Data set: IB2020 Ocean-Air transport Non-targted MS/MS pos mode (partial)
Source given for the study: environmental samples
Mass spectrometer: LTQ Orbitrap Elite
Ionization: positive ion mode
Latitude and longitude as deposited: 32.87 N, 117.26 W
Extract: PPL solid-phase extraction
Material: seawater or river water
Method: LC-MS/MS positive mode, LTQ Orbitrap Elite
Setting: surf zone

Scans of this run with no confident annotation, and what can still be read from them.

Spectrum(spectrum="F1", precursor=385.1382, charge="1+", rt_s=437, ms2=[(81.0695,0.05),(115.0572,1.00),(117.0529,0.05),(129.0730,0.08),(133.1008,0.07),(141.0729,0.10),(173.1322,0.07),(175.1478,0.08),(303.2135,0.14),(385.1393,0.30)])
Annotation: By mass alone: 173.1322 C13H17+, 133.1008 C10H13+, 81.0695 C6H9+.

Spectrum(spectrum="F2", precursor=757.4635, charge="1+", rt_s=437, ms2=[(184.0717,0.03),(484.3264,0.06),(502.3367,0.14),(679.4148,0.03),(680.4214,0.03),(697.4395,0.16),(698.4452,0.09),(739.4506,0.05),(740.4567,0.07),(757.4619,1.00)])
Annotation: Best ion formula, uncertain: C42H65N2O10+. A better scan would help confirm this.
Peak assignments: 184.0717 C9H12O4+•; 484.3264 C26H46NO7+; 502.3367 C26H48NO8+; 679.4148 C36H59N2O10+; 680.4214 C36H60N2O10+•; 697.4395 C40H61N2O8+; 739.4506 C42H63N2O9+; 740.4567 C42H64N2O9+•; 757.4619 precursor

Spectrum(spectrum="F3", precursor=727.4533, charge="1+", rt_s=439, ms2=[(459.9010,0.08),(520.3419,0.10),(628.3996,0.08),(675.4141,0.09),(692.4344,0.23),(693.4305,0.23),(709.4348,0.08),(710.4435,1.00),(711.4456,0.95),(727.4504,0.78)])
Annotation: Best ion formula, uncertain: C41H63N2O9+. A better scan would help confirm this.

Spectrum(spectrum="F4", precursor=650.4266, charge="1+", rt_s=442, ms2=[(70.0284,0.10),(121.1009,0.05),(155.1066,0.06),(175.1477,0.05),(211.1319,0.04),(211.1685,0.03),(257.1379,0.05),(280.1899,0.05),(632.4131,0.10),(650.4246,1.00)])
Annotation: Best ion formula, uncertain: C36H60NO9+.
Peak assignments: 70.0284 C3H4NO+; 121.1009 C9H13+; 155.1066 C9H15O2+; 175.1477 C13H19+; 211.1319 C12H19O3+; 211.1685 C13H23O2+; 257.1379 C13H21O5+; 280.1899 C16H26NO3+; 632.4131 C36H58NO8+; 650.4246 precursor

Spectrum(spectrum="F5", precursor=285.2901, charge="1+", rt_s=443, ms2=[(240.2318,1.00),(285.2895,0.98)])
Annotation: [M+H]+ of C17H36N2O; a weak lead is N-[3-(Dimethylamino)propyl]dodecanamide, CCCCCCCCCCCC(=O)NCCCN(C)C or something close to it. A better scan would help confirm this.
Possible structures for C17H36N2O [M+H]+ (probability): N-[3-(Dimethylamino)propyl]dodecanamide, CCCCCCCCCCCC(=O)NCCCN(C)C (0.47); N-[2-(dimethylamino)ethyl]tridecanamide, CCCCCCCCCCCCC(=O)NCCN(C)C (0.12); N-[3-(ethylamino)propyl]dodecanamide, CCCCCCCCCCCC(=O)NCCCNCC (0.06); none of these (0.35)
Peak assignments: 240.2318 C15H30NO+; 285.2895 precursor

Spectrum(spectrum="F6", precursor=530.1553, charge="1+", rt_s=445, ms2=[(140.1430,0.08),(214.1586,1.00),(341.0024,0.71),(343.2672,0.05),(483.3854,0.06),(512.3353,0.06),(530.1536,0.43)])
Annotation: By mass alone: 140.1430 C9H18N+. Tentative formulas, best first: C24H30NNaO9P+ 0.39; C19H34NO12P2+ 0.29.

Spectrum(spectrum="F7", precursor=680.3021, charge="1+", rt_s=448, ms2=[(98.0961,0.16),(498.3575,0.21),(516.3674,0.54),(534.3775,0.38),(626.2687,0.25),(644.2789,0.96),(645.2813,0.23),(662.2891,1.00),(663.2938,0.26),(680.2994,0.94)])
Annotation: Neutral losses: H2O to 662.2891, 2 H2O to 644.2789, 3 H2O to 626.2687. By mass alone: 98.0961 C6H12N+.

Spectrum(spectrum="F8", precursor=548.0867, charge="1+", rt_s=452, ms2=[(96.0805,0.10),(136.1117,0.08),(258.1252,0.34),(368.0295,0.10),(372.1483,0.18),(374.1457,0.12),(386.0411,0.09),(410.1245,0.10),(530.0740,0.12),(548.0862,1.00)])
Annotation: Neutral losses: H2O to 530.0740. Tentative formulas, best first: C16H31KNO13S2+ 0.65. If right, neutral C16H31NO13S2, [M+K]+. If C16H31KNO13S2+: main product ions: 530.0740 C16H29KNO12S2+, 410.1245 C14H29KNO8S+, 386.0411 C8H20NO12S2+, 374.1457 C13H28NO9S+, 372.1483 C13H26NO11+, 368.0295 C8H18NO11S2+, 258.1252 C14H21KNO+, 136.1117 C9H14N+, 96.0805 C6H10N+.
